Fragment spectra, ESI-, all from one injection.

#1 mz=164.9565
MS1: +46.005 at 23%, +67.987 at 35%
{"peaks": {"96.9688": [100.0, "CH2ClO3- loss of CHNaO2"], "78.9581": [85.5, "CClO2- loss of CH3NaO3"], "100.0091": 6.5}}
Annotation: Best ion formula, uncertain: C2H3ClNaO5-. Another ion of the same compound would help confirm this. Eluted at 220 s. Energy setting: 57.

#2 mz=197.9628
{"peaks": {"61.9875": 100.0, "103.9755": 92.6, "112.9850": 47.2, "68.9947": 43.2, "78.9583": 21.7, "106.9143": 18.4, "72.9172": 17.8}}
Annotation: Reads as salt cluster ion (C2NO5F3Na-). Eluted at 218 s. Energy setting: 57.

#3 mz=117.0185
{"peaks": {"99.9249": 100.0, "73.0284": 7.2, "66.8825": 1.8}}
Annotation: Best ion formula, uncertain: C4H5O4-. The spectrum may be mixed. Eluted at 224 s. Energy setting: 57.

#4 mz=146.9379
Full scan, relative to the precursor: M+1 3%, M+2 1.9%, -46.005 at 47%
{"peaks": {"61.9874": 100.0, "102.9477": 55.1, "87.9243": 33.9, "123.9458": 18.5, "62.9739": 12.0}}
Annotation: Likely inorganic or metal-containing ion. Eluted at 221 s. Energy setting: 57.

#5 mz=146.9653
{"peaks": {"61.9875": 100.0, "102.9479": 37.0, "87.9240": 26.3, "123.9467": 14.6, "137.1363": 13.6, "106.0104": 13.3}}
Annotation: Likely inorganic or metal-containing ion. A better scan would help confirm this. The spectrum may be mixed. Eluted at 226 s. Energy setting: 57.

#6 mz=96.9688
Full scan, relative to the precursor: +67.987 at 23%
{"peaks": {"78.9581": [100.0, "CClO2- loss of H2O"], "96.9687": [9.7, "CH2ClO3- (precursor)"], "79.9567": 1.5}}
Annotation: Best ion formula, uncertain: CH2ClO3-. A better scan would help confirm this. Eluted at 225 s. Energy setting: 57.

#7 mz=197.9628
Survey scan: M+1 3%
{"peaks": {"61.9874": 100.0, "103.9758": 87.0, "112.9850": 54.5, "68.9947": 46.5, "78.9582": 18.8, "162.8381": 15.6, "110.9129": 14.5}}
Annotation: Reads as salt cluster ion (C2NO5F3Na-). Eluted at 222 s. Energy setting: 57.

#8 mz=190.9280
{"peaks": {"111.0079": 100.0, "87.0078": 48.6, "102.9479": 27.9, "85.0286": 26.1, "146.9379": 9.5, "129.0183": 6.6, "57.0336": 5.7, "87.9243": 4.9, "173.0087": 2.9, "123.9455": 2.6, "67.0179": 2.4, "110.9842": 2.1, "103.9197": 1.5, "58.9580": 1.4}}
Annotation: Likely inorganic or metal-containing ion. A better scan would help confirm this. The spectrum may be mixed. Eluted at 220 s. Energy setting: 57.

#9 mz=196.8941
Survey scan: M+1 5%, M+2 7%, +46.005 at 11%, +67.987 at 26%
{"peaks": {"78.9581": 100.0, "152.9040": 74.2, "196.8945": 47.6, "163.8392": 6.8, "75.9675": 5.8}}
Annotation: Likely inorganic or metal-containing ion. Eluted at 221 s. Energy setting: 57.

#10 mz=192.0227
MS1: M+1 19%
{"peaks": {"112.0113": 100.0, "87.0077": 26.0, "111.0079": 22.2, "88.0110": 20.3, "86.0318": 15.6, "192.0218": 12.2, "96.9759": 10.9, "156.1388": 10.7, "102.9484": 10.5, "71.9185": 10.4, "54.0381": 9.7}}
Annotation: The ion is C6H7O7-. What was isolated is the M+1 isotope of that ion. Eluted at 224 s. Energy setting: 57.

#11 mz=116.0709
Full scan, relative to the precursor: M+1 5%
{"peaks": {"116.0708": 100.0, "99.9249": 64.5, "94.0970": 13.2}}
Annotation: The ion is C5H10NO2-. A better scan would help confirm this. Eluted at 225 s. Energy setting: 57.

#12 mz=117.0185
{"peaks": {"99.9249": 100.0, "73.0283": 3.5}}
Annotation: The ion is C4H5O4-. The spectrum may be mixed. Eluted at 220 s. Energy setting: 57.

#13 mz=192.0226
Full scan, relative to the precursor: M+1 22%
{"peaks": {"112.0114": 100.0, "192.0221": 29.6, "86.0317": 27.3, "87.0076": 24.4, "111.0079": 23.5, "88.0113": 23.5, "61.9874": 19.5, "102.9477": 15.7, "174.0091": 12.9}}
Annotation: Best ion formula, uncertain: C6H7O7-. What was isolated is the M+1 isotope of that ion. Eluted at 220 s. Energy setting: 57.

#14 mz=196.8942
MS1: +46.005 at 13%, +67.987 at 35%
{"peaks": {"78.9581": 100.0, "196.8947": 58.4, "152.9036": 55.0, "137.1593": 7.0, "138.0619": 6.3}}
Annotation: Likely inorganic or metal-containing ion. Eluted at 225 s. Energy setting: 57.

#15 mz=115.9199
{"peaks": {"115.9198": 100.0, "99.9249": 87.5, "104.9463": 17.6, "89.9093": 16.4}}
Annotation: Likely inorganic or metal-containing ion. A better scan would help confirm this. The spectrum may be mixed. Eluted at 218 s. Energy setting: 57.

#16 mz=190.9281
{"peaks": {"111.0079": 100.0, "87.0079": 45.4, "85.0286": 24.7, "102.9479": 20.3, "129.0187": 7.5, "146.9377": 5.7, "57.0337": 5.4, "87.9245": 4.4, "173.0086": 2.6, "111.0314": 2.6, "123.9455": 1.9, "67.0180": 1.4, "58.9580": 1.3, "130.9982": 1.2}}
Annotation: Likely inorganic or metal-containing ion. A better scan would help confirm this. The spectrum may be mixed. Eluted at 224 s. Energy setting: 57.

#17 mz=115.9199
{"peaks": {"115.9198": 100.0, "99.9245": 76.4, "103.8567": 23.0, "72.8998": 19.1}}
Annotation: Likely inorganic or metal-containing ion. A better scan would help confirm this. The spectrum may be mixed. Eluted at 222 s. Energy setting: 57.

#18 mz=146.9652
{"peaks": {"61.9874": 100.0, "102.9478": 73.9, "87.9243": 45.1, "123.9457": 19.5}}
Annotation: Likely inorganic or metal-containing ion. The spectrum may be mixed. Eluted at 218 s. Energy setting: 57.

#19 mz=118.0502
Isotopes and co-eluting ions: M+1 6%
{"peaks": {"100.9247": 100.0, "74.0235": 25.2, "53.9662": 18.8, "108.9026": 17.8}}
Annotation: The ion is C4H8NO3-. A better scan would help confirm this. Eluted at 223 s. Energy setting: 57.

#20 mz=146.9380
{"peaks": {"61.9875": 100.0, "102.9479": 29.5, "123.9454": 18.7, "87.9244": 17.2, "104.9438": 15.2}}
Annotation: Likely inorganic or metal-containing ion. The spectrum may be mixed. Eluted at 225 s. Energy setting: 57.

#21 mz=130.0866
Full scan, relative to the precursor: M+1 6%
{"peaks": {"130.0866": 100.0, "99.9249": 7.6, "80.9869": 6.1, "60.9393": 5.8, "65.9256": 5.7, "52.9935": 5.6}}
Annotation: Best ion formula, uncertain: C6H12NO2-. Eluted at 218 s. Energy setting: 57.

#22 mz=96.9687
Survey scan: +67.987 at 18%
{"peaks": {"78.9581": [100.0, "CClO2- loss of H2O"], "96.9688": [10.9, "CH2ClO3- (precursor)"], "61.9063": 1.1}}
Annotation: Best ion formula, uncertain: CH2ClO3-. A better scan would help confirm this. Eluted at 220 s. Energy setting: 57.

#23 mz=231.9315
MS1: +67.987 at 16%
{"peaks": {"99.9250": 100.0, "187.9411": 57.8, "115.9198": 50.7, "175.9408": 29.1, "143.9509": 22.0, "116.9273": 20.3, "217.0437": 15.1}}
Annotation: Likely inorganic or metal-containing ion. Eluted at 220 s. Energy setting: 57.

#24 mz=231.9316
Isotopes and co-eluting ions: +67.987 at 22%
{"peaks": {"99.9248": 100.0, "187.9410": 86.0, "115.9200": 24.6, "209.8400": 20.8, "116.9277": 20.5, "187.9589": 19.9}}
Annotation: Likely inorganic or metal-containing ion. Eluted at 225 s. Energy setting: 57.

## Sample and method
Acquired on: Thermo Q Exactive HF hybrid Orbitrap
Study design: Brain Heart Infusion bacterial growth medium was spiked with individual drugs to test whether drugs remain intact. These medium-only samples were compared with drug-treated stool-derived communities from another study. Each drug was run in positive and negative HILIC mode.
Run details: dose: 20 µM; run type: medium control; medium: Brain Heart Infusion; material: bacterial growth medium; chromatography: HILIC; ACQUITY UPLC BEH Amide (150 x 2.1mm,1.7um)
Data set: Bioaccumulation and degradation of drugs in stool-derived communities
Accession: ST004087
